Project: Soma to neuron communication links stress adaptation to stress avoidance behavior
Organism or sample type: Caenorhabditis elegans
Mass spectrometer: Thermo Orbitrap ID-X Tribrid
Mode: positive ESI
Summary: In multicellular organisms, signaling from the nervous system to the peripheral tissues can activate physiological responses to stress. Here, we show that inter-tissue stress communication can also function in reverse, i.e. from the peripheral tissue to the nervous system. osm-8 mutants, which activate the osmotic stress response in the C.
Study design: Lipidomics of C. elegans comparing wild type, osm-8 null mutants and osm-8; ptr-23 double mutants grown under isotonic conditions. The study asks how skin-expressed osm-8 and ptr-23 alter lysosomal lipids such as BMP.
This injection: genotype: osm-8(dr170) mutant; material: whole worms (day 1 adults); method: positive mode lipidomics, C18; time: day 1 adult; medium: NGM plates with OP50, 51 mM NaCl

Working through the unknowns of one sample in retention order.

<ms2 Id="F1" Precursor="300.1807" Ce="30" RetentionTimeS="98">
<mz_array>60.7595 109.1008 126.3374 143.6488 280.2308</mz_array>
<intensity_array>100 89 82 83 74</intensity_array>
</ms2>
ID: Composition C15H26NO5+; not identified further. Another ion of the same compound would help confirm this. Some main peaks are unassigned, so the spectrum may be mixed. The spectrum may be mixed.

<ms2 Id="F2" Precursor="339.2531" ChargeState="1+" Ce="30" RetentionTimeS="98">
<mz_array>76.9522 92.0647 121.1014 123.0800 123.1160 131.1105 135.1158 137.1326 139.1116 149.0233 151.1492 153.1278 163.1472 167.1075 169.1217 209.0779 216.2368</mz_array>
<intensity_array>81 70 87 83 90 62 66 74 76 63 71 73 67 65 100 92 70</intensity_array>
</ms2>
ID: Tentative composition C20H35O4+. The spectrum may be mixed.
Annotated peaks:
  121.1014: C9H13+
  123.0800: C8H11O+
  123.1160: C9H15+
  135.1158: C10H15+
  137.1326: C10H17+
  139.1116: C9H15O+
  153.1278: C10H17O+
  163.1472: C12H19+
  169.1217: C10H17O2+
Structure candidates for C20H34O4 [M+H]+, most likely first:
  bis(3-methylbut-3-enyl) decanedioate, C=C(C)CCOC(=O)CCCCCCCCC(=O)OCCC(=C)C: 0.17
  something else: 0.83

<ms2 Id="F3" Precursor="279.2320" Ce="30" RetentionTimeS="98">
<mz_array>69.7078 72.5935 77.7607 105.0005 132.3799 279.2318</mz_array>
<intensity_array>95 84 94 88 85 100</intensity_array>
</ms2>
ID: Tentative composition C18H31O2+. This scan alone may not settle the call. Some main peaks are unassigned, so the spectrum may be mixed. The spectrum may be mixed.

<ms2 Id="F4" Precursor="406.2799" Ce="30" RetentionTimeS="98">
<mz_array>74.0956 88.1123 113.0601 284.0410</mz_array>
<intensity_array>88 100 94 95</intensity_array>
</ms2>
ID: Tentative composition C20H40NO7+. This scan alone may not settle the call. The spectrum may be mixed.
Annotated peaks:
  74.0956: C4H12N+
  88.1123: C5H14N+
  113.0601: C6H9O2+

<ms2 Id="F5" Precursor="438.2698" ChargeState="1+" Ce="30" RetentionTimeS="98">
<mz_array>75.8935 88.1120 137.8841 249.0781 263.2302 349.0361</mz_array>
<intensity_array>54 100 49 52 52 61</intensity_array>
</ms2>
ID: Tentative composition C20H40NO9+. Another ion of the same compound would help confirm this. The spectrum may be mixed.

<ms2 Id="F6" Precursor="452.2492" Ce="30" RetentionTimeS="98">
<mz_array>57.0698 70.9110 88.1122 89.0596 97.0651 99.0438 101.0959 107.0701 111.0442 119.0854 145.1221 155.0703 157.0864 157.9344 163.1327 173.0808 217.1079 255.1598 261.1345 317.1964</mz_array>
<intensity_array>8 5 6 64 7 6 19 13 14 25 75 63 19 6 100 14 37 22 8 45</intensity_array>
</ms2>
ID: Tentative composition C20H38NO10+. The spectrum may be mixed.
Annotated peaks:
  57.0698: C4H9+
  89.0596: C4H9O2+
  97.0651: C6H9O+
  99.0438: C5H7O2+
  101.0959: C6H13O+
  107.0701: C4H11O3+
  111.0442: C6H7O2+
  119.0854: C9H11+
  145.1221: C8H17O2+
  155.0703: C8H11O3+
  157.0864: C8H13O3+
  163.1327: C8H19O3+
  173.0808: C8H13O4+

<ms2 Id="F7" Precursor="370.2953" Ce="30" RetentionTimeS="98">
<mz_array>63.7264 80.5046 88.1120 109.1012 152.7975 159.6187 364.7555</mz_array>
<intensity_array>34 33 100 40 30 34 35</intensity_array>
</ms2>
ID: Tentative composition C21H40NO4+. Some main peaks are unassigned, so the spectrum may be mixed. The spectrum may be mixed.

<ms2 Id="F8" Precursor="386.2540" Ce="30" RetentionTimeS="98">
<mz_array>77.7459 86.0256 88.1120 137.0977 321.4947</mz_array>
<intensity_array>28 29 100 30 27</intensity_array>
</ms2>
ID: Tentative composition C20H36NO6+. This scan alone may not settle the call. Some main peaks are unassigned, so the spectrum may be mixed. The spectrum may be mixed.
